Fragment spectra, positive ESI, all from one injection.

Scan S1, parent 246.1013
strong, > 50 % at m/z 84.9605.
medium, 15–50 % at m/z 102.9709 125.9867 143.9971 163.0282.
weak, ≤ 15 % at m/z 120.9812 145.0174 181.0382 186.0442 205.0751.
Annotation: Likely calcium adduct ion: CaC9H20NO4+. Estimated probability 0.85. RT 1950 s. CE 30.

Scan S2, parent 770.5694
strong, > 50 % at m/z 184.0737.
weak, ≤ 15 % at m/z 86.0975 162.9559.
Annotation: Tentative composition C43H81NO8P+. The call may need more than this one scan. Estimated probability 0.79. RT 1949 s. CE 30.

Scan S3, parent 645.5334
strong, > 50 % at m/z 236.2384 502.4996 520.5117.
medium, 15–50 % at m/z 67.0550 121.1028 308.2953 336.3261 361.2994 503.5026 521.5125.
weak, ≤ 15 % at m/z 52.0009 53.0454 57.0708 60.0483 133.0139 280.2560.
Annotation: Assigned ions: 520.5117 C34H66NO2+, 502.4996 C34H64NO+, 236.2384 C16H30N+. Tentative composition C36H74N2O5P+. Estimated probability 0.57. RT 1942 s. CE 30.
Possible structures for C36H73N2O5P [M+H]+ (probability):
10% CCCCCCCCCCCC=CC(O)C(COP(=O)(O)CCN)NC(=O)CCCCCCCCCCCCCCCCC (in silico)
90% none of these

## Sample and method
Organism listed for the study: Reticulitermes speratus
MS platform: Q Exactive
Run details: isolate: SMC_MT552; tissue: Soldier midgut content; organism: Reticulitermes speratus
